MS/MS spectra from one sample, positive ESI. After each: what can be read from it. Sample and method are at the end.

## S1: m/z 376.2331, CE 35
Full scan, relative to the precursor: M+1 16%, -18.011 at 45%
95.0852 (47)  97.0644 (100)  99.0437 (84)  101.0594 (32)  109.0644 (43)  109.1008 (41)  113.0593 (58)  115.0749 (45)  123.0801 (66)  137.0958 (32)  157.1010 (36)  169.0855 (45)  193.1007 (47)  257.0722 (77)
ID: C18H34NO7+; most likely C18H30O7 as [M+NH4]+. No structure assigned. Observed at 11.9 min.
Peak assignments: 193.1007 = C15H13+ | 169.0855 = C9H13O3+ | 157.1010 = C12H13+ | 137.0958 = C9H13O+ | 123.0801 = C8H11O+ | 115.0749 = C6H11O2+ | 113.0593 = C6H9O2+ | 109.1008 = C8H13+ | 109.0644 = C7H9O+ | 101.0594 = C5H9O2+ | 99.0437 = C5H7O2+ | 97.0644 = C6H9O+ | 95.0852 = C7H11+

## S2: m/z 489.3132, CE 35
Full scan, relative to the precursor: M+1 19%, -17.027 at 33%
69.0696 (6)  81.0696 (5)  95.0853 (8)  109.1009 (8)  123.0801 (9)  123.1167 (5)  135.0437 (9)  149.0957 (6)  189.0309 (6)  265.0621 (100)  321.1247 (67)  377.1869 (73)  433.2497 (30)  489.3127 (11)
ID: C29H46O4P+; most likely C29H45O4P as [M+H]+. No structure assigned. Observed at 12.1 min.
Structure candidates for C29H45O4P [M+H]+, most likely first: bis(2,4-ditert-butylphenyl) methyl phosphate, COP(=O)(Oc1ccc(C(C)(C)C)cc1C(C)(C)C)Oc1ccc(C(C)(C)C)cc1C(C)(C)C (13%) | other (87%)
Peak assignments: 489.3127 = precursor | 433.2497 = C25H38O4P+ (loss of C4H8) | 377.1869 = C21H30O4P+ | 321.1247 = C17H22O4P+ | 265.0621 = C13H14O4P+ | 189.0309 = C7H10O4P+ | 149.0957 = C10H13O+ | 123.1167 = C9H15+ | 123.0801 = C8H11O+ | 109.1009 = C8H13+ | 95.0853 = C7H11+ | 81.0696 = C6H9+ | 69.0696 = C5H9+

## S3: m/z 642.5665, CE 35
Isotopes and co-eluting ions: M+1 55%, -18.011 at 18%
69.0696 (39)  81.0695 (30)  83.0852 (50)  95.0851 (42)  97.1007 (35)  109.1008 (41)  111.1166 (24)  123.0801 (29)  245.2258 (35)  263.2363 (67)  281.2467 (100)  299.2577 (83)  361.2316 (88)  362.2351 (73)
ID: Best ion formula, uncertain: C38H76NO6+. The call may need more than this one scan. Observed at 12.1 min.
Peak assignments: 299.2577 = C18H35O3+ | 281.2467 = C18H33O2+ | 263.2363 = C18H31O+ | 245.2258 = C18H29+ | 123.0801 = C8H11O+ | 111.1166 = C8H15+ | 109.1008 = C8H13+ | 97.1007 = C7H13+ | 95.0851 = C7H11+ | 83.0852 = C6H11+ | 81.0695 = C6H9+ | 69.0696 = C5H9+

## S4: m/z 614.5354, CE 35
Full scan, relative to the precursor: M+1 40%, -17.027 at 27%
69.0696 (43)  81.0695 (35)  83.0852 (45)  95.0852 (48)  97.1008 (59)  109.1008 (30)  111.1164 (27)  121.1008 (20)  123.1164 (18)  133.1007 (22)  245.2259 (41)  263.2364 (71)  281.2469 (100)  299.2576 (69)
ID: Best ion formula, uncertain: C36H72NO6+. Observed at 12.1 min.
Peak assignments: 299.2576 = C18H35O3+ | 281.2469 = C18H33O2+ | 263.2364 = C18H31O+ | 245.2259 = C18H29+ | 133.1007 = C10H13+ | 123.1164 = C9H15+ | 121.1008 = C9H13+ | 111.1164 = C8H15+ | 109.1008 = C8H13+ | 97.1008 = C7H13+ | 95.0852 = C7H11+ | 83.0852 = C6H11+ | 81.0695 = C6H9+ | 69.0696 = C5H9+

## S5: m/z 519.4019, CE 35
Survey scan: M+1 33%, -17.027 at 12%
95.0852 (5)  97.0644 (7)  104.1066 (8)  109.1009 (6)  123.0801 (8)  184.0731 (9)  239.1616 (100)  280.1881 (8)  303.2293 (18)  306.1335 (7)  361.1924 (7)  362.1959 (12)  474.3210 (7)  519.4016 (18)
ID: Low-mass fragments fit 123.0801 C8H11O+, 109.1009 C8H13+, 104.1066 C5H14NO+, 97.0644 C6H9O+. No confident formula. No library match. Observed at 11.9 min.

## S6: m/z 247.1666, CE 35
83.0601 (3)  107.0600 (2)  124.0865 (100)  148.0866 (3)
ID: Best ion formula, uncertain: C12H19N6+. Observed at 11.7 min.
Peak assignments: 124.0865 = C6H10N3+

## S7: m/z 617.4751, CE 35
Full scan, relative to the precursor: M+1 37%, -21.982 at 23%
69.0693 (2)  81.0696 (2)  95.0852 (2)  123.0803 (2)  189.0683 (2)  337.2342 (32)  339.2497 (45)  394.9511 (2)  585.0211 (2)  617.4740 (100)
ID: Best ion formula, uncertain: C36H66NaO6+. Observed at 11.8 min.
Peak assignments: 617.4740 = precursor | 339.2497 = C18H36NaO4+ | 337.2342 = C18H34NaO4+ | 95.0852 = C7H11+ | 81.0696 = C6H9+ | 69.0693 = C5H9+

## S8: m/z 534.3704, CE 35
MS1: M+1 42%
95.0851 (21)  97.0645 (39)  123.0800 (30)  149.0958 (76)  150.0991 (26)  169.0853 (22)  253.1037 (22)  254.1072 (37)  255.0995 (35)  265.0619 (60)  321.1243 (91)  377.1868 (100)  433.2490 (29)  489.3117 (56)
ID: Precursor loses C2H7N to 489.3117. Low-mass fragments fit 169.0853 C9H13O3+, 149.0958 C10H13O+, 123.0800 C8H11O+, 97.0645 C6H9O+, 95.0851 C7H11+. No confident formula. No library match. Observed at 12.1 min.

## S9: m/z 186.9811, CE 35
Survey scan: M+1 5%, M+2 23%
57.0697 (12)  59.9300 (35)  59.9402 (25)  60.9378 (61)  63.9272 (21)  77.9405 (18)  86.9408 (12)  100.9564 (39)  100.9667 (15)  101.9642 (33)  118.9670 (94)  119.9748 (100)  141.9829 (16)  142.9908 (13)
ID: Reads as inorganic or metal-containing ion. Observed at 11.8 min.

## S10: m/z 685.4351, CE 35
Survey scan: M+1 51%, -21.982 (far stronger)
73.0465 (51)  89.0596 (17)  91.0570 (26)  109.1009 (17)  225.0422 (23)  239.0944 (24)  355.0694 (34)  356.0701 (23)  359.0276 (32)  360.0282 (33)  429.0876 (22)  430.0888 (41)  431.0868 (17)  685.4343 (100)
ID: Composition C42H63NaO4P+; not identified further. This ion alone may not settle the call. Observed at 12.2 min.

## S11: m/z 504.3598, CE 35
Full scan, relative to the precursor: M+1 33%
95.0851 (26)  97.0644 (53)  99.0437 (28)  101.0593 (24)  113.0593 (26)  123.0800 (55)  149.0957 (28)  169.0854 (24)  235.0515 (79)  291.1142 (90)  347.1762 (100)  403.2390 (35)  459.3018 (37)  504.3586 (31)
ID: Low-mass fragments fit 169.0854 C9H13O3+, 149.0957 C10H13O+, 123.0800 C8H11O+, 113.0593 C6H9O2+, 101.0593 C5H9O2+, 99.0437 C5H7O2+, 97.0644 C6H9O+, 95.0851 C7H11+. Formula candidates: C30H51NO3P+ (100% of fragment height). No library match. Observed at 12.0 min.

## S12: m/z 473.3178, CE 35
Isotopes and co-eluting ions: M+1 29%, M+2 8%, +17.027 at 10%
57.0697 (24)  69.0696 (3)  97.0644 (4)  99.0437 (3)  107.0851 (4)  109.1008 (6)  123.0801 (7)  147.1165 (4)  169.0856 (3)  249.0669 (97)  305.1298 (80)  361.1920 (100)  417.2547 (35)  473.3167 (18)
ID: C29H46O3P+; most likely C29H45O3P as [M+H]+. No structure assigned. Class: Benzene and substituted derivatives. Observed at 11.9 min.
Structure candidates for C29H45O3P [M+H]+, most likely first: CC(C)(C)c1ccc(OP(C)(=O)Oc2ccc(C(C)(C)C)cc2C(C)(C)C)c(C(C)(C)C)c1 (25%) | bis(2,4-ditert-butylphenyl) methyl phosphite, COP(Oc1ccc(C(C)(C)C)cc1C(C)(C)C)Oc1ccc(C(C)(C)C)cc1C(C)(C)C (14%) | Cc1cc(C(C)(C)C)c(OP(O)Oc2ccc(C(C)(C)C)cc2C(C)(C)C)c(C(C)(C)C)c1 (11%) | other (50%)
Peak assignments: 473.3167 = precursor | 417.2547 = C25H38O3P+ (loss of C4H8) | 361.1920 = C21H30O3P+ | 305.1298 = C17H22O3P+ | 249.0669 = C13H14O3P+ | 109.1008 = C8H13+ | 57.0697 = C4H9+

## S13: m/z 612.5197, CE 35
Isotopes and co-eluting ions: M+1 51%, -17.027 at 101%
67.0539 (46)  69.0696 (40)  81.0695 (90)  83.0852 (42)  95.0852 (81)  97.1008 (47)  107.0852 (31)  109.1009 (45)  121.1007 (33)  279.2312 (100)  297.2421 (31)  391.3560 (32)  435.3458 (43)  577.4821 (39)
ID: Likely the lipid FA 36:3;O4 (C36H66O6, [M+NH4]+). Observed at 11.8 min.
Peak assignments: 577.4821 = C36H65O5+ (loss of H2O + NH3) | 391.3560 = C26H47O2+ | 297.2421 = C18H33O3+ | 279.2312 = C18H31O2+ | 121.1007 = C9H13+ | 109.1009 = C8H13+ | 107.0852 = C8H11+ | 97.1008 = C7H13+ | 95.0852 = C7H11+ | 83.0852 = C6H11+ | 81.0695 = C6H9+ | 69.0696 = C5H9+ | 67.0539 = C5H7+

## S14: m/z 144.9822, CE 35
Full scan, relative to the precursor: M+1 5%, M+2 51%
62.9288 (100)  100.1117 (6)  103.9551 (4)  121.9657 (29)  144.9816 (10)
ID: Reads as inorganic or metal-containing ion. Observed at 11.8 min.

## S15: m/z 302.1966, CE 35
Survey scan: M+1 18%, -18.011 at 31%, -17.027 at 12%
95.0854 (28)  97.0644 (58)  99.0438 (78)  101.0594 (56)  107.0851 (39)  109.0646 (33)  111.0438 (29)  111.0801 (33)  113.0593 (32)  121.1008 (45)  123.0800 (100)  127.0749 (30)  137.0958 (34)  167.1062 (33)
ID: C15H28NO5+; most likely C15H24O5 as [M+NH4]+. No structure assigned. Observed at 12.0 min.
Peak assignments: 167.1062 = C10H15O2+ | 137.0958 = C9H13O+ | 127.0749 = C7H11O2+ | 123.0800 = C8H11O+ | 121.1008 = C9H13+ | 113.0593 = C6H9O2+ | 111.0801 = C7H11O+ | 111.0438 = C6H7O2+ | 109.0646 = C7H9O+ | 107.0851 = C8H11+ | 101.0594 = C5H9O2+ | 99.0438 = C5H7O2+ | 97.0644 = C6H9O+ | 95.0854 = C7H11+

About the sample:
Organism: Homo sapiens
MS platform: Thermo Orbitrap Fusion Lumos Tribrid
This injection: method: reversed-phase positive; clinical group: leukemia, long-term responder to CD19 CAR T therapy; time: day 28 after CAR T infusion; treatment: CD19 CAR T cell therapy; material: bone marrow serum; outcome: Long-term responders
Study: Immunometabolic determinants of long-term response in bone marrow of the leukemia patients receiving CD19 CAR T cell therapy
